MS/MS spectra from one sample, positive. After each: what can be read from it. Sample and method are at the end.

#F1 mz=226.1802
**big peaks [> 30 %]** 226.1805 [C13H24NO2+ (precursor)], 184.9693, 162.0074, 143.9968, 95.0856 [C7H11+], 90.9766, 84.9598, 84.0809 [C5H10N+], 81.0700 [C6H9+]
**mid-size peaks [5–30 %]** 180.1743 [C12H22N+ (CH2O2 lost)]
ID: Composition C13H24NO2+; not identified further. A better scan would help confirm this. Observed at 259 s.

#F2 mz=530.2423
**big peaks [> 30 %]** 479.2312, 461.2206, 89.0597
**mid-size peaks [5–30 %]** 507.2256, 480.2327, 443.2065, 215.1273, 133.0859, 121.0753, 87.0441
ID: By mass alone: 89.0597 C4H9O2+, 87.0441 C4H7O2+. Often a marker: 89.0597 (polyethylene glycol unit); isomers are possible. No confident formula. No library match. Observed at 261 s.

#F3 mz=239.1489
**big peaks [> 30 %]** 133.0858, 89.0597 [C4H9O2+ (piece *CCOCCO)]
**mid-size peaks [5–30 %]** 234.9610, 216.9504, 198.0005, 84.9597
**small peaks [≤ 5 %]** 239.1473 [C10H23O6+ (precursor)], 216.0118
ID: Likely pentaethylene glycol, OCCOCCOCCOCCOCCO (C10H22O6, [M+H]+). Likely class: Organooxygen compounds. Observed at 262 s.
Possible structures for C10H22O6 [M+H]+ (probability): pentaethylene glycol, OCCOCCOCCOCCOCCO, p=0.87; something else, p=0.13

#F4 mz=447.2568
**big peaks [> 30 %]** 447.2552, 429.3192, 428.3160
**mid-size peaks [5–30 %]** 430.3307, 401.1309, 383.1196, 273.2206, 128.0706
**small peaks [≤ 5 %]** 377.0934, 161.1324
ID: Best ion formula, uncertain: C20H40NaO9+. This ion alone may not settle the call. Much of the strong signal is not assigned to this ion. Observed at 263 s.

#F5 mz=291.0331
**big peaks [> 30 %]** 158.9763 [C7H5Cl2+]
**mid-size peaks [5–30 %]** 291.0332 [C16H13Cl2O+ (precursor)], 145.0647 [C10H9O+], 107.0491 [C7H7O+], 95.0855
**small peaks [≤ 5 %]** 166.0863, 153.1274
ID: Best ion formula, uncertain: C16H13Cl2O+. This ion alone may not settle the call. Observed at 263 s.

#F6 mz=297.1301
**big peaks [> 30 %]** 297.1304 [C13H22NaO6+ (precursor)], 237.1096 [C11H18NaO4+ (C2H4O2 lost)], 95.0855 [C7H11+]
**mid-size peaks [5–30 %]** 250.9384, 232.9280, 215.1278 [C11H19O4+ (C2H3NaO2 lost)], 155.1066 [C9H15O2+], 67.0545 [C5H7+]
ID: Likely formula C13H22O6 ([M+Na]+, ion C13H22NaO6+). Observed at 263 s.
Possible structures for C13H22O6 [M+Na]+ (probability): (3,5-diacetyloxy-2,4-dimethylpentyl) acetate, CC(=O)OCC(C)C(OC(C)=O)C(C)COC(C)=O, p=0.05; 2,2-bis(acetyloxymethyl)pentyl acetate, CCCC(COC(C)=O)(COC(C)=O)COC(C)=O, p=0.05; 4,7-diacetyloxyheptyl acetate, CC(=O)OCCCC(CCCOC(C)=O)OC(C)=O, p=0.04; something else, p=0.86

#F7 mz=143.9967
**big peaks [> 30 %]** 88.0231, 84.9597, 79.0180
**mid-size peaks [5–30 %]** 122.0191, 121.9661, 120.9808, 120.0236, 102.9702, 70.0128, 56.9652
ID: Likely inorganic or metal-containing ion. A better scan would help confirm this. Observed at 266 s.

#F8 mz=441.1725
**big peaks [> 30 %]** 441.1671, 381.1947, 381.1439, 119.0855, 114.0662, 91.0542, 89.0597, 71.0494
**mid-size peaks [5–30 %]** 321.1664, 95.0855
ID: By mass alone: 119.0855 C9H11+, 114.0662 C4H8N3O+, 95.0855 C7H11+, 91.0542 C7H7+, 89.0597 C4H9O2+, 71.0494 C4H7O+. Often a marker: 91.0542 (benzyl or tropylium), 89.0597 (polyethylene glycol unit); isomers are possible. Tentative formulas, best first: C17H25N6O8+ 0.08. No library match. Observed at 266 s.

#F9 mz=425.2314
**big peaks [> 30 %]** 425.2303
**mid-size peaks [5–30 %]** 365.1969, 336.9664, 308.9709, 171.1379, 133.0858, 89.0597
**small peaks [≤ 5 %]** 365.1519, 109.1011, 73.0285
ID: By mass alone: 171.1379 C10H19O2+, 109.1011 C8H13+, 89.0597 C4H9O2+, 73.0285 C3H5O2+. Often a marker: 89.0597 (polyethylene glycol unit); isomers are possible. No confident formula. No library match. Observed at 266 s.

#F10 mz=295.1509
**big peaks [> 30 %]** 295.1510 [C14H24NaO5+ (precursor)], 235.1305 [C12H20NaO3+ (C2H4O2 lost)]
**mid-size peaks [5–30 %]** 175.1098 [C10H16NaO+], 153.1274 [C10H17O+], 135.1168 [C10H15+], 107.0855 [C8H11+], 95.0855 [C7H11+], 71.0494 [C4H7O+]
**small peaks [≤ 5 %]** 236.1338, 93.0699 [C7H9+]
ID: Likely formula C14H24O5 ([M+Na]+, ion C14H24NaO5+). A better scan would help confirm this. Observed at 267 s.

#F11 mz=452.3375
**big peaks [> 30 %]** 399.2899 [C26H39O3+ (2 H2O + NH3 lost)], 393.1505, 381.2788 [C26H37O2+ (H9NO3 lost)], 363.2681 [C26H35O+ (H11NO4 lost)], 156.0768, 131.0854 [C10H11+], 113.0961 [C7H13O+], 110.0713, 95.0855 [C7H11+], 89.0597
ID: Likely formula C26H45NO5 ([M+H]+, ion C26H46NO5+). A better scan would help confirm this. Observed at 267 s.

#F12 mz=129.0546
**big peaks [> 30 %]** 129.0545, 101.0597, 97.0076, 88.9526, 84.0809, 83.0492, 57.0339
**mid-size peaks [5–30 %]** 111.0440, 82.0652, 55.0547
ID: Precursor loses H2O to 111.0440, CO to 101.0597, CH2O2 to 83.0492, C2H2O3 to 55.0547. By mass alone: 111.0440 C6H7O2+, 101.0597 C5H9O2+, 83.0492 C5H7O+, 57.0339 C3H5O+, 55.0547 C4H7+. No confident formula. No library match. Observed at 267 s.

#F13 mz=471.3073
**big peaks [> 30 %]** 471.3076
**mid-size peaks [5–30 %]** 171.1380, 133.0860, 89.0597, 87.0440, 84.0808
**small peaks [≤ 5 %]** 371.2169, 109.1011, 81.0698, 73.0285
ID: By mass alone: 171.1380 C10H19O2+, 109.1011 C8H13+, 89.0597 C4H9O2+, 87.0440 C4H7O2+, 84.0808 C5H10N+, 81.0698 C6H9+, 73.0285 C3H5O2+. Often a marker: 89.0597 (polyethylene glycol unit), 84.0808 (lysine or pipecolate immonium); isomers are possible. Tentative formulas, best first: C24H43N2O7+ 0.12. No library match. Observed at 268 s.

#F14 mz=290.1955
**big peaks [> 30 %]** 153.1273 [C10H17O+], 135.1167 [C10H15+], 95.0854 [C7H11+], 71.0494 [C4H7O+]
**mid-size peaks [5–30 %]** 213.1484 [C12H21O3+ (C2H7NO2 lost)], 109.1011 [C8H13+], 107.0855 [C8H11+], 93.0698 [C7H9+], 83.0856 [C6H11+], 81.0700 [C6H9+]
ID: Likely formula C14H24O5 ([M+NH4]+, ion C14H28NO5+). Observed at 268 s.

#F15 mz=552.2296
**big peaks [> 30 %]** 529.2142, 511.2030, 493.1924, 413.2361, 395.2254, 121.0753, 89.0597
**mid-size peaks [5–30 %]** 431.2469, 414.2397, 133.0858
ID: By mass alone: 121.0753 C7H9N2+, 89.0597 C4H9O2+. Often a marker: 89.0597 (polyethylene glycol unit); isomers are possible. No confident formula. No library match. Observed at 269 s.

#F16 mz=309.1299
**big peaks [> 30 %]** 309.1302 [C14H22NaO6+ (precursor)]
**mid-size peaks [5–30 %]** 286.9318, 249.1094 [C12H18NaO4+ (C2H4O2 lost)], 107.0855 [C8H11+], 79.0544 [C6H7+]
**small peaks [≤ 5 %]** 280.0977, 268.9210, 250.1139, 136.0757, 81.0700 [C6H9+]
ID: Best ion formula, uncertain: C14H22NaO6+. Observed at 270 s.

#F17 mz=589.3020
**big peaks [> 30 %]** 465.2248 [C26H31N3O5+•], 464.2178 [C26H30N3O5+], 348.2071 [C22H26N3O+], 346.1914 [C22H24N3O+]
**mid-size peaks [5–30 %]** 589.3021 [C33H41N4O6+ (precursor)], 466.2318 [C26H32N3O5+], 421.2356, 406.2123 [C24H28N3O3+], 392.1969 [C23H26N3O3+], 333.1830 [C21H23N3O+•]
ID: Likely formula C33H40N4O6 ([M+H]+, ion C33H41N4O6+). Likely class: Tetrapyrroles and derivatives. Observed at 270 s.
Possible structures for C33H40N4O6 [M+H]+ (probability): CC=C1C(=CC2=NC(=Cc3[nH]c(CC4NC(=O)C(CC)=C4C)c(C)c3CCC(=O)O)C(CCC(=O)O)=C2C)NC(=O)C1C (in silico), p=0.10; something else, p=0.90

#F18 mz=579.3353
**big peaks [> 30 %]** 579.3344 [C26H52NaO12+ (precursor)]
**mid-size peaks [5–30 %]** 148.0039, 89.0597 [C4H9O2+]
**small peaks [≤ 5 %]** 544.3059, 526.2948, 463.2494 [C20H40NaO10+], 447.3495, 133.0860, 87.0442 [C4H7O2+], 73.0287 [C3H5O2+]
ID: Composition C26H52NaO12+; not identified further. Likely class: Fatty Acyls. This ion alone may not settle the call. Observed at 271 s.

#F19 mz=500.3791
**big peaks [> 30 %]** 117.0910 [C6H13O2+], 59.0496 [C3H7O+]
**mid-size peaks [5–30 %]** 175.1329 [C9H19O3+], 57.0339 [C3H5O+]
**small peaks [≤ 5 %]** 233.1745 [C12H25O4+], 115.0753 [C6H11O2+], 89.0597 [C4H9O2+ (piece *COC(C)CO)]
ID: Likely PPG (8), CC(O)COC(C)COC(C)COC(C)COC(C)COC(C)COC(C)COC(C)CO (C24H50O9, [M+NH4]+). Likely class: Organooxygen compounds. Observed at 271 s.
Possible structures for C24H50O9 [M+NH4]+ (probability): PPG (8), CC(O)COC(C)COC(C)COC(C)COC(C)COC(C)COC(C)COC(C)CO, p=0.72; CC(O)COC(C)COC(C)COC(C)COCC(C)OCC(C)OCC(C)OCC(C)O, p=0.06; something else, p=0.22

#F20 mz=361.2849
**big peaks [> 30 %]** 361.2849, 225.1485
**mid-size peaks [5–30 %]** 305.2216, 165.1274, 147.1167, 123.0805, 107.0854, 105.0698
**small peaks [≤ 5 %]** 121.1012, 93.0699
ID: Precursor loses C4H8 to 305.2216. By mass alone: 165.1274 C11H17O+, 147.1167 C11H15+, 123.0805 C8H11O+, 121.1012 C9H13+, 107.0854 C8H11+, 105.0698 C8H9+, 93.0699 C7H9+. No confident formula. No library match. Observed at 272 s.

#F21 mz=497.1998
**big peaks [> 30 %]** 497.1981 [C22H34NaO11+ (precursor)], 437.1776 [C20H30NaO9+ (C2H4O2 lost)], 377.1569 [C18H26NaO7+], 235.1329 [C14H19O3+], 175.1117 [C12H15O+], 89.0597 [C4H9O2+]
**mid-size peaks [5–30 %]** 451.2433, 317.1355 [C16H22NaO5+], 133.1011, 105.0698 [C8H9+]
ID: Best ion formula, uncertain: C22H34NaO11+. Observed at 272 s.

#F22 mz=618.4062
**big peaks [> 30 %]** 143.1066 [C8H15O2+ (piece *CCOC(=O)CCCCC)]
**mid-size peaks [5–30 %]** 133.0859, 89.0597 [C4H9O2+ (piece *CCOCCO)]
ID: Likely CCCCCC(=O)OCCOCCOCCOCCOCCOCCOCCOCCOCCOCCOCCO (C28H56O13, [M+NH4]+). Observed at 273 s.
Possible structures for C28H56O13 [M+NH4]+ (probability): CCCCCC(=O)OCCOCCOCCOCCOCCOCCOCCOCCOCCOCCOCCO, p=0.72; CCC(C)(C)C(=O)OCCOCCOCCOCCOCCOCCOCCOCCOCCOCCOCCO, p=0.03; something else, p=0.25

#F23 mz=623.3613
**big peaks [> 30 %]** 623.3593 [C28H56NaO13+ (precursor)]
**mid-size peaks [5–30 %]** 133.0858, 89.0597 [C4H9O2+]
**small peaks [≤ 5 %]** 353.2481, 325.1156, 301.1539, 299.1380, 181.0972, 87.0439 [C4H7O2+], 73.0287 [C3H5O2+]
ID: [M+Na]+ of C28H56O13; best candidate, uncertain: CCCCCC(=O)OCCOCCOCCOCCOCCOCCOCCOCCOCCOCCOCCO. This ion alone may not settle the call. Observed at 273 s.

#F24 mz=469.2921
**big peaks [> 30 %]** 469.2922 [C27H42NaO5+ (precursor)], 429.2609 [C24H38NaO5+ (C3H4 lost)]
**mid-size peaks [5–30 %]** 454.7325, 445.2288, 427.2491, 133.0857, 89.0596
**small peaks [≤ 5 %]** 428.2459, 109.1011 [C8H13+], 95.0853 [C7H11+]
ID: Best ion formula, uncertain: C27H42NaO5+. This ion alone may not settle the call. Observed at 274 s.

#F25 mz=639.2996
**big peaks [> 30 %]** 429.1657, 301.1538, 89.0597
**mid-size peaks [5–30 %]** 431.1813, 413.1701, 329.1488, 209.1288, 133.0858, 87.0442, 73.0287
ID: By mass alone: 89.0597 C4H9O2+, 87.0442 C4H7O2+, 73.0287 C3H5O2+. Often a marker: 89.0597 (polyethylene glycol unit); isomers are possible. No confident formula. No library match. Observed at 274 s.

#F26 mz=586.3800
**big peaks [> 30 %]** 243.1588 [C13H23O4+], 133.0858, 89.0597 [C4H9O2+], 73.0286 [C3H5O2+]
**mid-size peaks [5–30 %]** 463.2082, 462.2024, 177.1122 [C8H17O4+], 102.0675, 87.0441 [C4H7O2+], 80.0546
ID: Likely formula C27H52O12 ([M+NH4]+, ion C27H56NO12+). A better scan would help confirm this. Observed at 274 s.
Possible structures for C27H52O12 [M+NH4]+ (probability): O=C(CCCCCCCCCC(=O)OCCOCCOCCOCCO)OCCOCCOCCOCCO (in silico), p=0.13; something else, p=0.87

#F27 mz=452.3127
**big peaks [> 30 %]** 452.3138 [C24H42N3O5+ (precursor)]
**mid-size peaks [5–30 %]** 406.3072 [C23H40N3O3+ (CH2O2 lost)], 393.1508, 387.2524, 369.2425, 156.0771 [C6H10N3O2+], 110.0713 [C5H8N3+]
**small peaks [≤ 5 %]** 215.1269 [C11H19O4+], 131.0855 [C10H11+], 81.0701 [C6H9+]
ID: Likely formula C24H41N3O5 ([M+H]+, ion C24H42N3O5+). A better scan would help confirm this. Observed at 275 s.

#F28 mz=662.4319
**big peaks [> 30 %]** 143.1066 [C8H15O2+ (piece *CCOC(=O)CCCCC)]
**mid-size peaks [5–30 %]** 133.0859, 89.0597 [C4H9O2+ (piece *CCOCCO)]
ID: Likely CCCCCC(=O)OCCOCCOCCOCCOCCOCCOCCOCCOCCOCCOCCOCCO (C30H60O14, [M+NH4]+). Likely class: Fatty Acyls. Observed at 275 s.
Possible structures for C30H60O14 [M+NH4]+ (probability): CCCCCC(=O)OCCOCCOCCOCCOCCOCCOCCOCCOCCOCCOCCOCCO, p=0.74; something else, p=0.26

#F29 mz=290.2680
**big peaks [> 30 %]** 290.2683 [C16H36NO3+ (precursor)], 228.2321 [C14H30NO+ (C2H6O2 lost)]
**mid-size peaks [5–30 %]** 158.9763, 153.1273 [C10H17O+], 102.0913 [C5H12NO+], 88.0757 [C4H10NO+]
**small peaks [≤ 5 %]** 272.2578 [C16H34NO2+ (H2O lost)], 229.2354, 135.1167 [C10H15+], 70.0653 [C4H8N+]
ID: Likely 2-[decyl-[2-(2-hydroxyethoxy)ethyl]amino]ethanol, CCCCCCCCCCN(CCO)CCOCCO or a close isomer (C16H35NO3, [M+H]+). Likely class: Organonitrogen compounds. Observed at 276 s.
Possible structures for C16H35NO3 [M+H]+ (probability): 2-[decyl-[2-(2-hydroxyethoxy)ethyl]amino]ethanol, CCCCCCCCCCN(CCO)CCOCCO, p=0.73; something else, p=0.27

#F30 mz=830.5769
**big peaks [> 30 %]** 407.2791 [C24H39O5+], 389.2686 [C24H37O4+], 371.2580 [C24H35O3+], 353.2476 [C24H33O2+]
**mid-size peaks [5–30 %]** 427.2458, 408.2822, 354.2508, 335.2363 [C24H31O+], 307.2412 [C23H31+], 243.1379 [C16H19O2+]
ID: Tentatively CC(CCC(=O)O)C1CCC2C3C(=O)C(O)C4CC(O)CCC4(C)C3CCC12C or a related isomer (C24H38O5, [2M+NH4]+). Likely class: Steroids and steroid derivatives. This ion alone may not settle the call. Observed at 276 s.

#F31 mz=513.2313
**big peaks [> 30 %]** 513.2294 [C23H38NaO11+ (precursor)], 453.2085 [C21H34NaO9+ (C2H4O2 lost)], 393.1877 [C19H30NaO7+], 191.1429 [C13H19O+], 147.1170 [C11H15+], 145.1011 [C11H13+], 89.0598 [C4H9O2+], 83.0493 [C5H7O+]
**mid-size peaks [5–30 %]** 173.1325 [C13H17+], 131.0855 [C10H11+]
ID: Best ion formula, uncertain: C23H38NaO11+. This ion alone may not settle the call. Observed at 277 s.

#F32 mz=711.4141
**big peaks [> 30 %]** 711.4104 [C32H64NaO15+ (precursor)], 133.0859, 89.0597 [C4H9O2+], 87.0442 [C4H7O2+]
**mid-size peaks [5–30 %]** 177.1114 [C8H17O4+], 171.1371 [C10H19O2+], 133.1017, 121.1016 [C9H13+], 73.0286 [C3H5O2+], 67.0544 [C5H7+]
ID: Likely formula C32H64O15 ([M+Na]+, ion C32H64NaO15+). This ion alone may not settle the call. Observed at 277 s.

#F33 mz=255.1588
**big peaks [> 30 %]** 232.9281, 195.1379 [C12H19O2+ (C2H4O2 lost)]
**mid-size peaks [5–30 %]** 250.9386, 204.9333, 176.9383, 158.9278, 151.1482 [C11H19+], 149.1325 [C11H17+], 109.1012 [C8H13+], 84.9598
ID: Likely formula C14H22O4 ([M+H]+, ion C14H23O4+). Observed at 278 s.

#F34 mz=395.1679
**big peaks [> 30 %]** 395.1671 [C18H28NaO8+ (precursor)], 335.1464 [C16H24NaO6+ (C2H4O2 lost)]
**mid-size peaks [5–30 %]** 289.1544, 275.1259 [C14H20NaO4+], 229.1338, 227.2010 [C14H27O2+], 175.1112 [C12H15O+], 147.1167 [C11H15+], 133.1014, 107.0490 [C7H7O+]
ID: Likely formula C18H28O8 ([M+Na]+, ion C18H28NaO8+). A better scan would help confirm this. Observed at 279 s.

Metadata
Organism or sample type: Homo sapiens
Mass spectrometer: Q Exactive
Study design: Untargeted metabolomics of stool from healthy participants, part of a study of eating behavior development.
Material: stool
Extract: ethanol-water (9:1)
Clinical group: healthy
Method: C18 RP-UHPLC, Q Exactive, positive mode
Dataset: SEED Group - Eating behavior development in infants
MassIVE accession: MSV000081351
